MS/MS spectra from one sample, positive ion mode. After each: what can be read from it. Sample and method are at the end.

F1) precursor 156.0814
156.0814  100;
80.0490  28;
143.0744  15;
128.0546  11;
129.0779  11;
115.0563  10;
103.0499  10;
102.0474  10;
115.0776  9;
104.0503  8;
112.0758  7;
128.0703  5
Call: The ion is C11H10N+. A better scan would help confirm this. RT = 10.2 min

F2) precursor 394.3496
394.3501  100 [precursor];
134.0978  23 [C9H12N+];
322.2556  5 [C23H32N+ loss of C5H12];
135.1005  3;
323.2602  3;
282.2201  2 [C20H28N+ loss of C8H16];
158.9671  2;
324.2664  2 [C23H34N+ loss of C5H10];
133.0856  2;
158.0850  2;
90.9788  1;
226.9550  1;
119.0744  1;
391.2329  1;
186.1178  1;
289.1399  1;
132.0655  1;
172.0952  1;
305.1578  1;
150.0804  1;
238.1174  1;
290.1311  1;
264.9689  1;
257.1230  1;
84.0756  1;
253.1698  1;
298.8191  1;
300.7879  1;
138.0297  1;
116.0934  1;
329.2491  1;
369.1118  1;
115.0633  1;
159.0881  1;
254.1037  1;
379.3201  1
Call: [M+H]+ of C28H43N; a weak lead is DODPA, CC(C)(C)CC(C)(C)c1ccc(Nc2ccc(C(C)(C)CC(C)(C)C)cc2)cc1 or something close to it. Likely class: Benzene and substituted derivatives. RT = 10.1 min.
Possible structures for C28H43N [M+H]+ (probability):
- DODPA, CC(C)(C)CC(C)(C)c1ccc(Nc2ccc(C(C)(C)CC(C)(C)C)cc2)cc1: 0.43
- CCC(C)CC(C)(C)c1ccc(Nc2ccc(C(C)(C)CC(C)(C)C)cc2)cc1: 0.05
- something else: 0.52

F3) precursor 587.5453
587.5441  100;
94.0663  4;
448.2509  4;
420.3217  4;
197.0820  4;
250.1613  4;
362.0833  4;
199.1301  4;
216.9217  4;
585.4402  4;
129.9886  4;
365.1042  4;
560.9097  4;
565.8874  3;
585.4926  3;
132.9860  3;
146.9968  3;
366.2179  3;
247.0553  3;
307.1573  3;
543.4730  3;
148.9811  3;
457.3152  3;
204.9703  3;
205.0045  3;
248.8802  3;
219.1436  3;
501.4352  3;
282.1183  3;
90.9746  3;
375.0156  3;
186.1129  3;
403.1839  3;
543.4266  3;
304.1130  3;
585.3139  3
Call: The ion is C36H72N2NaO2+. This ion alone may not settle the call. RT = 10.3 min

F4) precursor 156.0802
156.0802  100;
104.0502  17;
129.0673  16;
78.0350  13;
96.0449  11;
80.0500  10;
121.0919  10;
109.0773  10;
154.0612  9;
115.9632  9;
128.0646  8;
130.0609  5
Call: Likely formula C11H9N ([M+H]+, ion C11H10N+). RT = 10.4 min

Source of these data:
Instrument: maXis
Run type: blank
Method: RPLC positive mode, maXis impact HD
Title: human breast milk metabolomics (positive mode)
Tags: breast milk, prenatal, drugs
